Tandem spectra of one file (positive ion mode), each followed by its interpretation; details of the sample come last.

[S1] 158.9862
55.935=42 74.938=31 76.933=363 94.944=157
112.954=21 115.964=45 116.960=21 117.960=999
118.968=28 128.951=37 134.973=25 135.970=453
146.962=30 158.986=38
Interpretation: Likely inorganic or metal-containing ion. RT 446 s.

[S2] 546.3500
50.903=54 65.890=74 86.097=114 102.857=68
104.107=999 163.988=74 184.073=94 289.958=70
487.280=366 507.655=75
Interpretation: A weak lead: LPC 18:0, C26H54NO7P, [M+Na]+. RT 451 s.
Fragment ions: 487.280: C23H45NaO7P+ loss of C3H9N; 104.107: C5H14NO+; 86.097: C5H12N+

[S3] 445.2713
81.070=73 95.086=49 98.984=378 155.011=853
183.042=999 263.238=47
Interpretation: Tentative composition C23H42O6P+. This ion alone may not settle the call. RT 435 s.
Fragment ions: 263.238: C18H31O+ loss of C5H11O5P; 183.042: C5H12O5P+; 155.011: C3H8O5P+; 98.984: H4O4P+; 95.086: C7H11+; 81.070: C6H9+

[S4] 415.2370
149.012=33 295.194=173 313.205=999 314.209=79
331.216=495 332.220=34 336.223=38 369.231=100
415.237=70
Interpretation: Tentative formulas, best first: C19H35N4O4S+ 0.24. Neutral losses: CH2O2 to 369.231. RT 458 s.

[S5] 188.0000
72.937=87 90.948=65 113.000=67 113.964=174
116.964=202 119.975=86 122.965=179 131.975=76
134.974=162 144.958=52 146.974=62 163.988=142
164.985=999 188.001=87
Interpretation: Likely inorganic or metal-containing ion. RT 454 s.

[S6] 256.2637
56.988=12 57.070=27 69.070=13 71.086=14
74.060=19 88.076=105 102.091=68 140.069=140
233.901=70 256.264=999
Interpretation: Palmitamide, CCCCCCCCCCCCCCCC(N)=O or a close isomer (C16H33NO, [M+H]+). Class: Fatty Acyls. RT 454 s.
Chance of each structure for C16H33NO [M+H]+: Palmitamide, CCCCCCCCCCCCCCCC(N)=O (91%); none of these (9%)
Fragment ions: 256.264: precursor; 102.091: C5H12NO+ loss of C11H22; 88.076: C4H10NO+ loss of C12H24; 74.060: C3H8NO+ loss of C13H26; 71.086: C5H11+ loss of C11H23NO; 69.070: C5H9+ loss of C11H25NO; 57.070: C4H9+ loss of C12H25NO

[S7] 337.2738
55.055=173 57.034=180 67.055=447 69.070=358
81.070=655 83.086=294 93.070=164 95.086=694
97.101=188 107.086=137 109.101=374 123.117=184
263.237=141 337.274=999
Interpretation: Likely the lipid MG 18:2 (C21H38O4, [M+H-H2O]+). RT 450 s.
Fragment ions: 337.274: precursor; 263.237: C18H31O+ loss of C3H6O2; 123.117: C9H15+; 109.101: C8H13+; 107.086: C8H11+; 97.101: C7H13+; 95.086: C7H11+; 93.070: C7H9+; 83.086: C6H11+; 81.070: C6H9+; 69.070: C5H9+; 67.055: C5H7+; 57.034: C3H5O+; 55.055: C4H7+

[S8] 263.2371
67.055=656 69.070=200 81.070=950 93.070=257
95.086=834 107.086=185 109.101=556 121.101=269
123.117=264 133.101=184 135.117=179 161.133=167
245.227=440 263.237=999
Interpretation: Ion formula C18H31O+; adduct and structure open. Class: Fatty Acyls. RT 456 s.
Fragment ions: 263.237: precursor; 245.227: C18H29+ loss of H2O; 161.133: C12H17+ loss of C6H14O; 135.117: C10H15+ loss of C8H16O; 133.101: C10H13+ loss of C8H18O; 123.117: C9H15+ loss of C9H16O; 121.101: C9H13+ loss of C9H18O; 109.101: C8H13+ loss of C10H18O; 107.086: C8H11+ loss of C10H20O; 95.086: C7H11+ loss of C11H20O; 93.070: C7H9+ loss of C11H22O; 81.070: C6H9+ loss of C12H22O; 69.070: C5H9+ loss of C13H22O; 67.055: C5H7+ loss of C13H24O

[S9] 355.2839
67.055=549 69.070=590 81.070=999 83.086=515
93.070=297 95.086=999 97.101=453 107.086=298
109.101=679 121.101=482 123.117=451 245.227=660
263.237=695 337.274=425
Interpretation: Likely formula C21H38O4 ([M+H]+, ion C21H39O4+). RT 437 s.
Fragment ions: 337.274: C21H37O3+ loss of H2O; 263.237: C18H31O+ loss of C3H8O3; 245.227: C18H29+ loss of C3H10O4; 123.117: C9H15+; 121.101: C9H13+; 109.101: C8H13+; 107.086: C8H11+; 97.101: C7H13+; 95.086: C7H11+; 93.070: C7H9+; 83.086: C6H11+; 81.070: C6H9+; 69.070: C5H9+; 67.055: C5H7+

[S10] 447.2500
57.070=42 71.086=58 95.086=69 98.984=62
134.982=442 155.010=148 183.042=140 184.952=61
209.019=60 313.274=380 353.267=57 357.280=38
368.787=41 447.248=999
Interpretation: [M+Na]+ of C20H41O7P; a weak lead is CCCCCCCCCCCCCCCC(=O)OCC(O)COP(=O)(O)OC or something close to it. Class: Glycerophospholipids. RT 442 s.
Chance of each structure for C20H41O7P [M+Na]+: CCCCCCCCCCCCCCCC(=O)OCC(O)COP(=O)(O)OC (55%); CCCCCCCCCCCCCCCC(=O)OC(CO)COP(=O)(O)OC (in silico) (5%); none of these (40%)
Fragment ions: 447.248: precursor; 353.267: C19H38NaO4+ loss of CH3O3P; 313.274: C19H37O3+ loss of CH4NaO4P; 209.019: C4H11NaO6P+; 134.982: CH5NaO4P+; 95.086: C7H11+; 71.086: C5H11+; 57.070: C4H9+

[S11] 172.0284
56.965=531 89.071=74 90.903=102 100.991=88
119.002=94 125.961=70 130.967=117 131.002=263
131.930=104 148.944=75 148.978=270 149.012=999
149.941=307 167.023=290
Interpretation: Probably not a sample metabolite as such: calcium adduct ion, CaC6H9N2Na+. RT 457 s.

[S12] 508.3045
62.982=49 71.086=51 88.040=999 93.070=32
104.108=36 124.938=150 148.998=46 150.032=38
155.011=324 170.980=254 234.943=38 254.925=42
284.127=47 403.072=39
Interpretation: Likely formula C24H46NO8P ([M+H]+, ion C24H47NO8P+). Class: Glycerophospholipids. A better scan would help confirm this. RT 450 s.
Fragment ions: 284.127: C10H23NO6P+; 155.011: C3H8O5P+; 88.040: C3H6NO2+; 71.086: C5H11+

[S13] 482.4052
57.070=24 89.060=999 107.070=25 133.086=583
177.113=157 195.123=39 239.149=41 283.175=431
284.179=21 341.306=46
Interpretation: Likely formula C25H52O7 ([M+NH4]+, ion C25H56NO7+). Class: Organooxygen compounds. RT 442 s.
Chance of each structure for C25H52O7 [M+NH4]+: CCCCCCCCCCCCCOCCOCCOCCOCCOCCOCCO (27%); CCCCCCCCCCCC(C)OCCOCCOCCOCCOCCOCCO (in silico) (8%); none of these (65%)
Fragment ions: 283.175: C12H27O7+ loss of C13H29N; 239.149: C10H23O6+

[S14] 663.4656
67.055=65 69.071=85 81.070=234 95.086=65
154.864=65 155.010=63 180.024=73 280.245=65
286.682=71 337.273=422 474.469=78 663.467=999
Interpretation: Likely formula C33H68O11 ([M+Na]+, ion C33H68NaO11+). Class: Organooxygen compounds. This ion alone may not settle the call. RT 437 s.
Fragment ions: 663.467: precursor; 95.086: C7H11+; 81.070: C6H9+; 69.071: C5H9+; 67.055: C5H7+

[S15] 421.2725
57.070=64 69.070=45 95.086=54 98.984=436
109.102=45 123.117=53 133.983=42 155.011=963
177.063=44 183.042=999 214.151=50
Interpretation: Tentative composition C21H42O6P+. RT 456 s.
Fragment ions: 183.042: C5H12O5P+; 155.011: C3H8O5P+; 123.117: C9H15+; 109.102: C8H13+; 98.984: H4O4P+; 95.086: C7H11+; 69.070: C5H9+; 57.070: C4H9+

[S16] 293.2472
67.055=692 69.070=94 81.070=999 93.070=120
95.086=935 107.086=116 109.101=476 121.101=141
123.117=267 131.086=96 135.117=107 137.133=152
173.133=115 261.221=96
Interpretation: A weak lead: FA 18:3 methyl ester, C19H32O2, [M+H]+. RT 435 s.
Fragment ions: 261.221: C18H29O+ loss of CH4O; 137.133: C10H17+ loss of C9H16O2; 135.117: C10H15+ loss of C9H18O2; 131.086: C10H11+ loss of C9H22O2; 123.117: C9H15+ loss of C10H18O2; 121.101: C9H13+ loss of C10H20O2; 109.101: C8H13+ loss of C11H20O2; 107.086: C8H11+ loss of C11H22O2; 95.086: C7H11+ loss of C12H22O2; 93.070: C7H9+; 81.070: C6H9+; 69.070: C5H9+; 67.055: C5H7+

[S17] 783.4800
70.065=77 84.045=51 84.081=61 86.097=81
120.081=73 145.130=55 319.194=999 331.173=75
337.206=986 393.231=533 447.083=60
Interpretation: Fragments with one fitting formula: 120.081 C8H10N+, 86.097 C5H12N+, 84.081 C5H10N+, 84.045 C4H6NO+, 70.065 C4H8N+. RT 443 s.

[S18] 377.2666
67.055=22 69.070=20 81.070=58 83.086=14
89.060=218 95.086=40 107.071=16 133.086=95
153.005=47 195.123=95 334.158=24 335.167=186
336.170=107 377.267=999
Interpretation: Ion formula C21H38NaO4+; adduct and structure open. This ion alone may not settle the call. RT 445 s.

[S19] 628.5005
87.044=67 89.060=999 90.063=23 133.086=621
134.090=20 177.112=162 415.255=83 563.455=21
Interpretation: [M+NH4]+ of C32H66O10; a weak lead is CCCCCCCCCCCCCCOCCOCCOCCOCCOCCOCCOCCOCCOCCO or something close to it. Class: Organooxygen compounds. RT 460 s.
Chance of each structure for C32H66O10 [M+NH4]+: CCCCCCCCCCCCCCOCCOCCOCCOCCOCCOCCOCCOCCOCCO (66%); none of these (34%)
Fragment ions: 415.255: C18H39O10+; 177.112: C8H17O4+; 133.086: C6H13O3+; 89.060: C4H9O2+; 87.044: C4H7O2+

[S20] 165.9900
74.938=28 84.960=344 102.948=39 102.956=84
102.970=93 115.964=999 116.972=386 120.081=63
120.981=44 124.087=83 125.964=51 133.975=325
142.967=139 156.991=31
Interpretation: Likely inorganic or metal-containing ion. RT 455 s.

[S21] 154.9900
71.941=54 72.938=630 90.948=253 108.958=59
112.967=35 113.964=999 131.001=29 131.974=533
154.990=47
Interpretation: Likely inorganic or metal-containing ion. RT 445 s.

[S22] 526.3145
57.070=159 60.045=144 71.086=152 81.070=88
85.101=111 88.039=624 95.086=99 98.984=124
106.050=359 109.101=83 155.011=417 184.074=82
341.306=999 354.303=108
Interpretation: A weak lead: LPS 18:0, C24H48NO9P, [M+H]+. RT 460 s.
Fragment ions: 354.303: C21H40NO3+ loss of C3H9O6P; 341.306: C21H41O3+ loss of C3H8NO6P; 184.074: C5H15NO4P+; 155.011: C3H8O5P+; 109.101: C8H13+; 106.050: C3H8NO3+; 98.984: H4O4P+; 95.086: C7H11+; 88.039: C3H6NO2+; 85.101: C6H13+; 81.070: C6H9+; 71.086: C5H11+; 60.045: C2H6NO+; 57.070: C4H9+

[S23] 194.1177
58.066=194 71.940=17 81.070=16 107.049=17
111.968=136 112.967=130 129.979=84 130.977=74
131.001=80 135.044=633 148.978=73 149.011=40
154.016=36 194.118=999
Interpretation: Likely formula C11H16NO2 ([M]+, ion C11H16NO2+). RT 454 s.
Chance of each structure for C11H16NO2 [M]+: (4-carboxyphenyl)methyl-trimethylazanium, C[N+](C)(C)Cc1ccc(C(=O)O)cc1 (50%); none of these (50%)
Fragment ions: 194.118: precursor; 135.044: C8H7O2+ loss of C3H9N; 58.066: C3H8N+ loss of C8H8O2

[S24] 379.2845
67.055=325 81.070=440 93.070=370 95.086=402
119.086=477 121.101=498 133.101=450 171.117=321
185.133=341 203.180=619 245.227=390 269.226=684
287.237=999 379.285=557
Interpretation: Likely formula C23H38O4 ([M+H]+, ion C23H39O4+). Class: Glycerolipids. RT 437 s.
Fragment ions: 379.285: precursor; 287.237: C20H31O+ loss of C3H8O3; 269.226: C20H29+ loss of C3H10O4; 245.227: C18H29+ loss of C5H10O4; 203.180: C15H23+ loss of C8H16O4; 185.133: C14H17+ loss of C9H22O4; 171.117: C13H15+; 133.101: C10H13+; 121.101: C9H13+; 119.086: C9H11+; 95.086: C7H11+; 93.070: C7H9+; 81.070: C6H9+; 67.055: C5H7+

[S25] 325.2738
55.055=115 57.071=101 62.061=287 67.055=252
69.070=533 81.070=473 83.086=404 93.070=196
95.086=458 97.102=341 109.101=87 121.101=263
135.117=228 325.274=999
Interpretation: Likely formula C20H38O4 ([M+H-H2O]+, ion C20H37O3+). Class: Glycerolipids. RT 447 s.
Fragment ions: 325.274: precursor; 135.117: C10H15+ loss of C10H22O3; 121.101: C9H13+; 109.101: C8H13+; 97.102: C7H13+; 95.086: C7H11+; 93.070: C7H9+; 83.086: C6H11+; 81.070: C6H9+; 69.070: C5H9+; 67.055: C5H7+; 57.071: C4H9+; 55.055: C4H7+

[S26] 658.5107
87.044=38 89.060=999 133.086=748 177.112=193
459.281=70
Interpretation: Likely formula C33H68O11 ([M+NH4]+, ion C33H72NO11+). Class: Organooxygen compounds. RT 437 s.
Chance of each structure for C33H68O11 [M+NH4]+: C13-Alcohol-10-ethoxylate, CCCCCCCCCCCCCOCCOCCOCCOCCOCCOCCOCCOCCOCCOCCO (23%); CCCCCCCCCCCC(C)OCCOCCOCCOCCOCCOCCOCCOCCOCCOCCO (20%); CC(C)CCCCCCCCCCOCCOCCOCCOCCOCCOCCOCCOCCOCCOCCO (5%); none of these (52%)
Fragment ions: 459.281: C20H43O11+ loss of C13H29N; 177.112: C8H17O4+; 133.086: C6H13O3+; 89.060: C4H9O2+

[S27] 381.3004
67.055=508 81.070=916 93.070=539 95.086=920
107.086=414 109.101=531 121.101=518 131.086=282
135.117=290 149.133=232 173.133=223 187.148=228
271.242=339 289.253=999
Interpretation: Likely formula C23H40O4 ([M+H]+, ion C23H41O4+). Class: Glycerolipids. RT 453 s.
Fragment ions: 289.253: C20H33O+ loss of C3H8O3; 271.242: C20H31+ loss of C3H10O4; 187.148: C14H19+ loss of C9H22O4; 173.133: C13H17+; 149.133: C11H17+; 135.117: C10H15+; 131.086: C10H11+; 121.101: C9H13+; 109.101: C8H13+; 107.086: C8H11+; 95.086: C7H11+; 93.070: C7H9+; 81.070: C6H9+; 67.055: C5H7+

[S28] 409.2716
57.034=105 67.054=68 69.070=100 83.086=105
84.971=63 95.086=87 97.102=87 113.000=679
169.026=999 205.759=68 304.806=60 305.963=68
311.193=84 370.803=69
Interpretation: Likely formula C20H41O6P ([M+H]+, ion C20H42O6P+). RT 431 s.
Chance of each structure for C20H41O6P [M+H]+: CCCCCCCCCCCCCCCC1OCC(COP(=O)(O)OC)O1 (in silico) (19%); none of these (81%)
Fragment ions: 169.026: C4H10O5P+; 113.000: CH6O4P+; 97.102: C7H13+; 95.086: C7H11+; 83.086: C6H11+; 69.070: C5H9+; 67.054: C5H7+; 57.034: C3H5O+

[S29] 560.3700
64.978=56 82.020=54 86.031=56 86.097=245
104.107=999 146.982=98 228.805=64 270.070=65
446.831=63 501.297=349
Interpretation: Likely the lipid LPC 19:0 (C27H56NO7P, [M+Na]+). RT 432 s.
Fragment ions: 501.297: C24H47NaO7P+ loss of C3H9N; 146.982: C2H5NaO4P+; 104.107: C5H14NO+; 86.097: C5H12N+

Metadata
Species: Mus musculus
Acquired on: Q Exactive
Material: jejunum
Extract: methanol-water (1:1)
Method: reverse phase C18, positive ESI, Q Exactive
Dataset: ABX 3D Mouse Plates 1-16
